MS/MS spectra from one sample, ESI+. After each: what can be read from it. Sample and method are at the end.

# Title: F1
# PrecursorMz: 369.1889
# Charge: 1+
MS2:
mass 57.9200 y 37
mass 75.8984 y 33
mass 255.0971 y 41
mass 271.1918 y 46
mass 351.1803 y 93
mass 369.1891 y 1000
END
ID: Best ion formula, uncertain: C17H30NaO7+. This scan alone may not settle the call. Elutes at 136 s.

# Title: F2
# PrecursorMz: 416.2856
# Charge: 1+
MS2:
mass 89.0600 y 1000 annotation C4H9O2+
mass 133.0861 y 762 annotation C6H13O3+
mass 177.1125 y 276 annotation C8H17O4+
mass 221.1392 y 43 annotation C10H21O5+ loss of C8H21NO4
mass 283.1757 y 41 annotation C12H27O7+ loss of C6H15NO2
mass 371.2283 y 418 annotation C16H35O9+ loss of C2H7N
mass 416.2863 y 83 annotation precursor
END
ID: Likely formula C18H38O9 ([M+NH4]+, ion C18H42NO9+). Class: Organooxygen compounds. Elutes at 138 s.
Ranked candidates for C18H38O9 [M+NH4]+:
3,6,9,12,15,18,21,24-octaoxahexacosan-1-ol, CCOCCOCCOCCOCCOCCOCCOCCOCCO, p=0.41
something else, p=0.59

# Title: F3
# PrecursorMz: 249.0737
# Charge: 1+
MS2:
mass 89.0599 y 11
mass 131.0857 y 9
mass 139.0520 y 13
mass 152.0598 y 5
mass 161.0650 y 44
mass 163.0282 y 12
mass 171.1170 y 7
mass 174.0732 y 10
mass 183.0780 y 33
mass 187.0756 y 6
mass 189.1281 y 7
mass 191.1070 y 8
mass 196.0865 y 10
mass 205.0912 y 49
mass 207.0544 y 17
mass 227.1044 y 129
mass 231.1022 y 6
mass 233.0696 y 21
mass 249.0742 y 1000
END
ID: Composition C11H14NaO5+; not identified further. This ion alone may not settle the call. Elutes at 151 s.

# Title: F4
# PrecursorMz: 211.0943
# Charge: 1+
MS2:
mass 70.0656 y 100
mass 71.0496 y 55 annotation C4H7O+ loss of C5H9NaO3
mass 91.0542 y 69 annotation C7H7+ loss of C2H9NaO4
mass 93.0702 y 51 annotation C7H9+ loss of C2H7NaO4
mass 95.0492 y 99 annotation C6H7O+ loss of C3H9NaO3
mass 99.0441 y 267 annotation C5H7O2+ loss of C4H9NaO2
mass 109.0650 y 103 annotation C7H9O+ loss of C2H7NaO3
mass 123.0803 y 41 annotation C8H11O+ loss of CH5NaO3
mass 133.1012 y 43
mass 135.0812 y 48 annotation C9H11O+ loss of H5NaO3
mass 137.0593 y 42 annotation C8H9O2+ loss of CH7NaO2
mass 137.0966 y 49 annotation C9H13O+ loss of H3NaO3
mass 151.0759 y 67 annotation C9H11O2+ loss of H5NaO2
mass 151.1120 y 88
mass 165.0912 y 80
mass 175.1124 y 49
mass 193.0840 y 1000 annotation C9H14NaO3+ loss of H2O
mass 193.1222 y 97
mass 193.1357 y 58
mass 196.0886 y 62
mass 211.0945 y 701 annotation precursor
END
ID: Likely formula C9H16O4 ([M+Na]+, ion C9H16NaO4+). Elutes at 135 s.
Ranked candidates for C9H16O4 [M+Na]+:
Azelaic acid, O=C(O)CCCCCCCC(=O)O, p=0.30
Eucommiol, OCCC1C(CO)=C(CO)CC1O, p=0.05
something else, p=0.65

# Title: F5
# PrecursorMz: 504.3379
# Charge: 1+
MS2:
mass 87.0443 y 68 annotation C4H7O2+
mass 89.0599 y 1000 annotation C4H9O2+
mass 133.0861 y 758 annotation C6H13O3+
mass 177.1125 y 242 annotation C8H17O4+
mass 221.1391 y 40 annotation C10H21O5+
mass 459.2802 y 169 annotation C20H43O11+ loss of C2H7N
mass 504.3387 y 73 annotation precursor
END
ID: Tentatively CCOCCOCCOCCOCCOCCOCCOCCOCCOCCOCCO (C22H46O11, [M+NH4]+). Class: Organooxygen compounds. Elutes at 153 s.
Ranked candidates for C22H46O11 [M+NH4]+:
CCOCCOCCOCCOCCOCCOCCOCCOCCOCCOCCO, p=0.64
OCCOCCOCCOCCOCCCCOCCOCCOCCOCCOCCO, p=0.03
something else, p=0.33

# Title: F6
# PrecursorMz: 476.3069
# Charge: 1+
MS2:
mass 73.0289 y 52 annotation C3H5O2+
mass 87.0443 y 1000 annotation C4H7O2+
mass 89.0600 y 465 annotation C4H9O2+ (piece *CCOCCO)
mass 113.0600 y 121 annotation C6H9O2+
mass 131.0705 y 170 annotation C6H11O3+
mass 133.0864 y 313 annotation C6H13O3+ (piece *CCOCCOCCO)
mass 157.0858 y 57 annotation C8H13O3+
mass 175.0968 y 46 annotation C8H15O4+
mass 177.1125 y 85 annotation C8H17O4+ (piece *CCOCCOCCOCCO)
mass 219.1231 y 75 annotation C10H19O5+
mass 395.2279 y 84 annotation C18H35O9+ loss of C2H11NO2
mass 458.2970 y 47 annotation C20H44NO10+ loss of H2O
mass 476.3075 y 68 annotation precursor
END
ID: Likely decaethylene glycol, OCCOCCOCCOCCOCCOCCOCCOCCOCCOCCO (C20H42O11, [M+NH4]+). Class: Organooxygen compounds. Elutes at 142 s.
Ranked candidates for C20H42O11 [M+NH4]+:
decaethylene glycol, OCCOCCOCCOCCOCCOCCOCCOCCOCCOCCO, p=0.72
COC(COCCOCCOCCOCCOCCOCCOCCOCCO)OC, p=0.03
something else, p=0.25

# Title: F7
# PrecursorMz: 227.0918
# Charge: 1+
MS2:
mass 73.0288 y 417 annotation C3H5O2+ loss of C8H10O3
mass 123.0443 y 112 annotation C7H7O2+ loss of C4H8O3
mass 140.0469 y 425 annotation C7H8O3+•
mass 155.0705 y 903 annotation C8H11O3+ (piece *c1cc(OC)c(O)c(OC)c1)
mass 181.0498 y 1000 annotation C9H9O4+ loss of C2H6O
mass 209.0811 y 272 annotation C11H13O4+ loss of H2O
mass 227.0915 y 255 annotation precursor
END
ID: Likely COc1cc(C(=O)CCO)cc(OC)c1O (C11H14O5, [M+H]+). Elutes at 133 s.
Ranked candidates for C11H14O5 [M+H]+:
COc1cc(C(=O)CCO)cc(OC)c1O, p=0.73
something else, p=0.27

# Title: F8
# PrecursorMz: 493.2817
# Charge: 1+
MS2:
mass 84.0812 y 73 annotation C5H10N+
mass 87.0444 y 218 annotation C4H7O2+
mass 88.0476 y 57
mass 89.0600 y 61
mass 98.0966 y 253 annotation C6H12N+
mass 100.0758 y 132 annotation C5H10NO+
mass 112.1123 y 116 annotation C7H14N+
mass 119.0494 y 183 annotation C8H7O+
mass 120.0571 y 127 annotation C8H8O+•
mass 129.1389 y 85 annotation C7H17N2+
mass 155.1183 y 359 annotation C8H15N2O+
mass 171.1496 y 45 annotation C9H19N2O+
mass 212.1760 y 53 annotation C11H22N3O+
mass 214.1916 y 79 annotation C11H24N3O+
mass 229.2034 y 235 annotation C11H25N4O+
mass 251.0700 y 246 annotation C16H11O3+
mass 265.0868 y 690 annotation C17H13O3+
mass 322.1434 y 86 annotation C20H20NO3+ loss of C8H17N3O
mass 419.1942 y 101
mass 450.2414 y 57
mass 464.2553 y 117 annotation C27H34N3O4+ loss of CH3N
mass 493.2838 y 1000 annotation precursor
END
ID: Tentatively O=C1C2c3cc(ccc3OC2c2ccc(O)cc2)C2CC(O)=NCCCN1CCCCNCCCN2 or a related isomer (C28H36N4O4, [M+H]+). Class: 2-arylbenzofuran flavonoids. Elutes at 150 s.
Ranked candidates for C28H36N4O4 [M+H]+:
O=C1C2c3cc(ccc3OC2c2ccc(O)cc2)C2CC(O)=NCCCN1CCCCNCCCN2, p=0.35
O=C1CC2NCCCNCCCCN(CCCN1)C(=O)C=Cc1ccc(O)c(c1)Oc1ccc2cc1, p=0.12
O=C1CC2NCCCNCCCCN(CCCN1)C(=O)C1c3c(cccc32)OC1c1ccc(O)cc1, p=0.11
O=C1CC2NCCCCNCCCN(CCCN1)C(=O)C1c3cc2ccc3OC1c1ccc(O)cc1, p=0.06
something else, p=0.36

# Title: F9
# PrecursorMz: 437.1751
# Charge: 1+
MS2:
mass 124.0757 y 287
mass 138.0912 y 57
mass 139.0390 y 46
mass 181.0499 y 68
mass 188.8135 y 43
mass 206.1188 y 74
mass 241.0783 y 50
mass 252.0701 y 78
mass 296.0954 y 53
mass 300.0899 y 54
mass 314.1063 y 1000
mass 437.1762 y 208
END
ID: Fragments with one fitting formula: 138.0912 C8H12NO+, 124.0757 C7H10NO+. Elutes at 144 s.

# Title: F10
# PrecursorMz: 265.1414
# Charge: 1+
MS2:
mass 207.0996 y 1000 annotation C10H16NaO3+ loss of C3H6O
mass 265.1417 y 732 annotation precursor
END
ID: Likely formula C13H22O4 ([M+Na]+, ion C13H22NaO4+). Elutes at 148 s.

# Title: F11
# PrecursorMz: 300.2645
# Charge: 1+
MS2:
mass 128.1072 y 507 annotation C7H14NO+ loss of C9H20N2O
mass 142.1229 y 687 annotation C8H16NO+ loss of C8H18N2O
mass 156.1386 y 53 annotation C9H18NO+ loss of C7H16N2O
mass 193.1388 y 29
mass 300.2650 y 1000 annotation precursor
END
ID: Best ion formula, uncertain: C16H34N3O2+. This scan alone may not settle the call. Elutes at 146 s.

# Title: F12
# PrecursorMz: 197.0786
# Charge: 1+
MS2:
mass 56.9654 y 124
mass 69.0339 y 109 annotation C4H5O+ loss of C4H9NaO3
mass 69.0702 y 141 annotation C5H9+ loss of C3H5NaO4
mass 71.0496 y 196 annotation C4H7O+ loss of C4H7NaO3
mass 81.0335 y 152 annotation C5H5O+ loss of C3H9NaO3
mass 81.0703 y 252 annotation C6H9+ loss of C2H5NaO4
mass 93.0698 y 114 annotation C7H9+ loss of CH5NaO4
mass 95.0492 y 111 annotation C6H7O+ loss of C2H7NaO3
mass 95.0855 y 111 annotation C7H11+ loss of CH3NaO4
mass 107.0854 y 153
mass 109.0652 y 194 annotation C7H9O+ loss of CH5NaO3
mass 109.1013 y 357
mass 119.0858 y 158
mass 133.1012 y 285
mass 137.0597 y 149 annotation C8H9O2+ loss of H5NaO2
mass 137.0962 y 476
mass 151.0392 y 132
mass 151.1120 y 397
mass 161.0964 y 207
mass 169.1225 y 246
mass 179.1067 y 528
mass 197.0792 y 1000 annotation precursor
END
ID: Best ion formula, uncertain: C8H14NaO4+. Elutes at 150 s.
Ranked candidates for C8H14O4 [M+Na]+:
Suberic acid, O=C(O)CCCCCCC(=O)O, p=0.13
something else, p=0.87

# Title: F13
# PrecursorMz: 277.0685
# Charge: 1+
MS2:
mass 129.0524 y 751 annotation C4H10NaO3+ loss of C8H4O3
mass 277.0690 y 1000 annotation precursor
END
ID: Tentatively 2-[2-(2-hydroxyethoxy)ethoxycarbonyl]benzoic acid, O=C(O)c1ccccc1C(=O)OCCOCCO (C12H14O6, [M+Na]+). Class: Benzene and substituted derivatives. Elutes at 149 s.
Ranked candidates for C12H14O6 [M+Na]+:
2-[2-(2-hydroxyethoxy)ethoxycarbonyl]benzoic acid, O=C(O)c1ccccc1C(=O)OCCOCCO, p=0.62
something else, p=0.38

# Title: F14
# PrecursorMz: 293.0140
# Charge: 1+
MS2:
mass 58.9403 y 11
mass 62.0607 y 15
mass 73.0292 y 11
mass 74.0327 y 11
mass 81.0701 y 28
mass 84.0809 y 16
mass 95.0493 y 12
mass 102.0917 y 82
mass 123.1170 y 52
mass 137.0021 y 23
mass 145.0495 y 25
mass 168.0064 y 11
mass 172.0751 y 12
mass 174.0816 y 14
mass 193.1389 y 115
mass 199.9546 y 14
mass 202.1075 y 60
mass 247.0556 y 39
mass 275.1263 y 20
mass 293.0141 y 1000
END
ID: Composition C9H10N4NaO2S2+; not identified further. This ion alone may not settle the call. Elutes at 133 s.

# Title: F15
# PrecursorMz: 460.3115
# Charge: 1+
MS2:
mass 87.0443 y 53 annotation C4H7O2+
mass 89.0599 y 1000 annotation C4H9O2+
mass 133.0861 y 820 annotation C6H13O3+
mass 177.1124 y 271 annotation C8H17O4+
mass 221.1386 y 58 annotation C10H21O5+
mass 415.2544 y 274 annotation C18H39O10+ loss of C2H7N
mass 460.3123 y 101 annotation precursor
END
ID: Tentatively PEG-10EO, CCOCCOCCOCCOCCOCCOCCOCCOCCOCCO (C20H42O10, [M+NH4]+). Elutes at 147 s.
Ranked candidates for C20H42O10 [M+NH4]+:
PEG-10EO, CCOCCOCCOCCOCCOCCOCCOCCOCCOCCO, p=0.55
something else, p=0.45

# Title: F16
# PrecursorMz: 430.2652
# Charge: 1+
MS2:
mass 59.0497 y 45 annotation C3H7O+
mass 60.0814 y 94
mass 87.0444 y 603 annotation C4H7O2+
mass 89.0599 y 729 annotation C4H9O2+
mass 103.0393 y 1000 annotation C4H7O3+
mass 103.0757 y 43 annotation C5H11O2+
mass 113.0593 y 47 annotation C6H9O2+
mass 131.0703 y 161 annotation C6H11O3+
mass 133.0862 y 567 annotation C6H13O3+
mass 147.0652 y 139 annotation C6H11O4+
mass 163.0969 y 76 annotation C7H15O4+
mass 175.0967 y 108 annotation C8H15O4+
mass 177.1125 y 208 annotation C8H17O4+
mass 191.0921 y 85 annotation C8H15O5+
mass 207.1238 y 42 annotation C9H19O5+
mass 235.1183 y 74 annotation C10H19O6+ loss of C8H21NO4
mass 339.2024 y 65 annotation C15H31O8+ loss of C3H9NO2
mass 385.2072 y 352 annotation C16H33O10+ loss of C2H7N
mass 390.1786 y 43
mass 430.2665 y 144 annotation precursor
END
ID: Tentatively CCOC(=O)COCCOCCOCCOCCOCCOCCOCCO (C18H36O10, [M+NH4]+). Class: Carboxylic acids and derivatives. Elutes at 139 s.
Ranked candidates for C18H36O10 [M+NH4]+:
CCOC(=O)COCCOCCOCCOCCOCCOCCOCCO, p=0.68
COC(=O)CCOCCOCCOCCOCCOCCOCCOCCO, p=0.05
something else, p=0.27

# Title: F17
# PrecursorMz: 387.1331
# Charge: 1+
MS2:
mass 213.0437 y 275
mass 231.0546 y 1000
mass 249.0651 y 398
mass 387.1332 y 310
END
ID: Ranked ion formulas (unconfirmed): C15H23N4O6S+ (score 0.09, explains 100%). Elutes at 149 s.

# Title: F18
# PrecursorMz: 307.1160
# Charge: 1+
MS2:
mass 69.0703 y 39 annotation C5H9+
mass 70.0656 y 63
mass 87.0443 y 673 annotation C4H7O2+
mass 89.0598 y 64 annotation C4H9O2+
mass 96.0447 y 68
mass 110.0121 y 37
mass 114.0556 y 62
mass 116.0712 y 127
mass 117.9459 y 41
mass 131.0708 y 61 annotation C6H11O3+ loss of C8H9NaO3
mass 194.0795 y 44
mass 207.1062 y 39
mass 217.0751 y 52
mass 230.0819 y 60
mass 243.0551 y 186
mass 248.0927 y 134
mass 261.0649 y 56
mass 290.1142 y 110
mass 307.1158 y 1000 annotation precursor
END
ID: Likely formula C14H20O6 ([M+Na]+, ion C14H20NaO6+). This scan alone may not settle the call. Elutes at 132 s.

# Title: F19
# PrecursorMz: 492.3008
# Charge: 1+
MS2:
mass 73.0288 y 51 annotation C3H5O2+
mass 87.0443 y 1000 annotation C4H7O2+
mass 89.0600 y 268 annotation C4H9O2+
mass 95.0493 y 42 annotation C6H7O+
mass 113.0599 y 183 annotation C6H9O2+
mass 131.0706 y 145 annotation C6H11O3+
mass 133.0860 y 142 annotation C6H13O3+
mass 175.0969 y 63 annotation C8H15O4+
END
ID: Tentatively OCCOCCOCCOCCOCCOOCCOCCOCCOCCOCCO or a related isomer (C20H42O12, [M+NH4]+). Class: Organooxygen compounds. Elutes at 147 s.
Ranked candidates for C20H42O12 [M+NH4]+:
OCCOCCOCCOCCOCCOOCCOCCOCCOCCOCCO, p=0.20
something else, p=0.80

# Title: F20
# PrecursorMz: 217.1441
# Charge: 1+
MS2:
mass 55.0549 y 275 annotation C4H7+ loss of C7H14O4
mass 56.9654 y 69
mass 57.0341 y 131 annotation C3H5O+ loss of C8H16O3
mass 67.0547 y 83 annotation C5H7+ loss of C6H14O4
mass 69.0703 y 56 annotation C5H9+ loss of C6H12O4
mass 79.0545 y 153 annotation C6H7+ loss of C5H14O4
mass 81.0703 y 85 annotation C6H9+ loss of C5H12O4
mass 83.0858 y 209 annotation C6H11+ loss of C5H10O4
mass 97.1014 y 577 annotation C7H13+ loss of C4H8O4
mass 107.0857 y 206 annotation C8H11+ loss of C3H10O4
mass 111.0440 y 60 annotation C6H7O2+ loss of C5H14O2
mass 125.0963 y 306 annotation C8H13O+ loss of C3H8O3
mass 143.1065 y 47 annotation C8H15O2+ loss of C3H6O2
mass 155.0706 y 135 annotation C8H11O3+ loss of C3H10O
mass 173.0816 y 56 annotation C8H13O4+ loss of C3H8
mass 189.0549 y 1000
mass 199.0640 y 235
mass 217.1436 y 523 annotation precursor
END
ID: Composition C11H21O4+; not identified further. Elutes at 153 s.

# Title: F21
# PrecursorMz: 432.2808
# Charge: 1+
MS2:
mass 69.0341 y 46 annotation C4H5O+
mass 87.0443 y 1000 annotation C4H7O2+
mass 89.0600 y 192 annotation C4H9O2+ (piece *CCOCCO)
mass 113.0599 y 79 annotation C6H9O2+
mass 117.0914 y 41 annotation C6H13O2+
mass 131.0705 y 186 annotation C6H11O3+
mass 133.0860 y 116 annotation C6H13O3+ (piece *CCOCCOCCO)
mass 157.0866 y 61 annotation C8H13O3+
mass 175.0968 y 165 annotation C8H15O4+
mass 219.1237 y 42 annotation C10H19O5+
mass 351.2027 y 112 annotation C16H31O8+ loss of C2H11NO2
END
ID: Likely Nonaethylene glycol, OCCOCCOCCOCCOCCOCCOCCOCCOCCO (C18H38O10, [M+NH4]+). Class: Organooxygen compounds. Elutes at 130 s.
Ranked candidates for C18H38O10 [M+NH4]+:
Nonaethylene glycol, OCCOCCOCCOCCOCCOCCOCCOCCOCCO, p=0.79
something else, p=0.21

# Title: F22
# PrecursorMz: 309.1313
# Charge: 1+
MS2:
mass 69.0703 y 146 annotation C5H9+
mass 81.0339 y 61 annotation C5H5O+
mass 86.0967 y 46
mass 87.0442 y 106 annotation C4H7O2+
mass 89.0600 y 916 annotation C4H9O2+
mass 96.0447 y 152
mass 121.0651 y 46 annotation C8H9O+ loss of C6H13NaO5
mass 133.0861 y 376 annotation C6H13O3+ loss of C8H9NaO3
mass 149.0592 y 48 annotation C9H9O2+ loss of C5H13NaO4
mass 150.0640 y 42
mass 177.1133 y 41 annotation C8H17O4+ loss of C6H5NaO2
mass 234.0867 y 204 annotation C11H15NaO4+•
mass 251.1266 y 70 annotation C12H20NaO4+ loss of C2H2O2
mass 291.1220 y 37
mass 291.1581 y 55
mass 309.1316 y 1000 annotation precursor
END
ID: Best ion formula, uncertain: C14H22NaO6+. This scan alone may not settle the call. Elutes at 152 s.

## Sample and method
Source: Homo sapiens
Instrument: Q Exactive
Treatment: bacteriophage therapy with antibiotics
Time: day 6
Clinical group: Staphylococcus aureus device infection
Extract: ethanol-water (9:1)
Method: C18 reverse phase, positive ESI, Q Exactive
Material: feces swab
Dataset: Bacteriophage
Tags: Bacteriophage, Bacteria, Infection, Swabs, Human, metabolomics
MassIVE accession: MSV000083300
